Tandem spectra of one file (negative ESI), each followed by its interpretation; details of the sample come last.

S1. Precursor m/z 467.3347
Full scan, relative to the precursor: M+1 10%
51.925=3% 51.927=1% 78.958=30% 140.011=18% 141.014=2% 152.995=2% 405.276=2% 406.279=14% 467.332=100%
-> A weak lead: LPE O-18:0, C23H50NO6P, [M-H]-. The selected precursor is its M+1 isotope peak. (p = 0.62). RT 10.9 min. Energy setting: 35.

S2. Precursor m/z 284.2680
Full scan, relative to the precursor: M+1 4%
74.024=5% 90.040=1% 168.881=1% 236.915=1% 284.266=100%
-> Best ion formula, uncertain: C18H35O2-. The selected precursor is its M+1 isotope peak. RT 10.9 min. Energy setting: 35.

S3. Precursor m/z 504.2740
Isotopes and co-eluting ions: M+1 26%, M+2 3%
78.958=5% [O3P-] 140.011=6% [C2H7NO4P-] 196.037=3% 242.043=4% 279.232=100% [C18H31O2-] 305.247=13% [C20H33O2-] 306.251=18% 307.254=31% 504.269=17% [C24H43NO8P- (precursor)]
-> Best ion formula, uncertain: C24H43NO8P-. This ion alone may not settle the call. (p = 0.65). RT 10.9 min. Energy setting: 35.

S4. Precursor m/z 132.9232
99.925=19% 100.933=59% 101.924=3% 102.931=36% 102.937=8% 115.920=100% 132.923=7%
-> Likely inorganic or metal-containing ion. (p = 0.80). RT 10.9 min. Energy setting: 35.

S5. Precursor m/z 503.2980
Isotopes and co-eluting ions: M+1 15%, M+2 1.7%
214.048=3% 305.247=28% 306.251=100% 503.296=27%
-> Ion formula C25H45NO7P-; adduct and structure open. The selected precursor is its M+1 isotope peak. RT 11.0 min. Energy setting: 35.

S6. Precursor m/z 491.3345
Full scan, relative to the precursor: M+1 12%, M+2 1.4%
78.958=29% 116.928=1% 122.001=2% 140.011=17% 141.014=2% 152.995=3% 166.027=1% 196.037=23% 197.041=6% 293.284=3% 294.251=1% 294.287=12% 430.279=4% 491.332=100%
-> Ion formula C25H49NO6P-; adduct and structure open. The selected precursor is its M+1 isotope peak. (p = 0.97). RT 11.0 min. Energy setting: 35.

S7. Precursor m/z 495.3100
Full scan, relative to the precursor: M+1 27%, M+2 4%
55.040=10% 55.041=4% 78.958=100% [O3P-] 96.960=6% 140.011=55% [C6H4O4-•] 141.014=4% 152.995=4% [C3H6O5P-] 167.011=7% [C4H8O5P-] 197.021=7% [C5H10O6P-] 419.291=80% [C22H44O5P- loss of C2H4O3] 433.306=3% 434.310=44% 449.302=30% [C23H46O6P- loss of CH2O2] 452.322=2% 495.311=18% [C24H48O8P- (precursor)]
-> Best ion formula, uncertain: C24H48O8P-. A better scan would help confirm this. (p = 0.88). RT 11.0 min. Energy setting: 35.

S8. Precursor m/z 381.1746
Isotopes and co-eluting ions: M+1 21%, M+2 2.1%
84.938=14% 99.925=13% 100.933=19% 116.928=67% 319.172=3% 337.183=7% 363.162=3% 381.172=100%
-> Probably not a sample metabolite as such: chromium adduct ion, CrC18H33O5-. (p = 0.50). RT 11.1 min. Energy setting: 35.

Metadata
Sample origin: Homo sapiens
Acquired on: Thermo Fusion Tribrid Orbitrap
Material: colon biopsy
Clinical group: non-IBD control
Treatment: none (non-IBD control)
Sample: sample source: Biopsy; chromatography: Reversed phase; ACQUITY UPLC CSH C18 (100 x 1 mm, 1.7 um); factor: Control
Dataset: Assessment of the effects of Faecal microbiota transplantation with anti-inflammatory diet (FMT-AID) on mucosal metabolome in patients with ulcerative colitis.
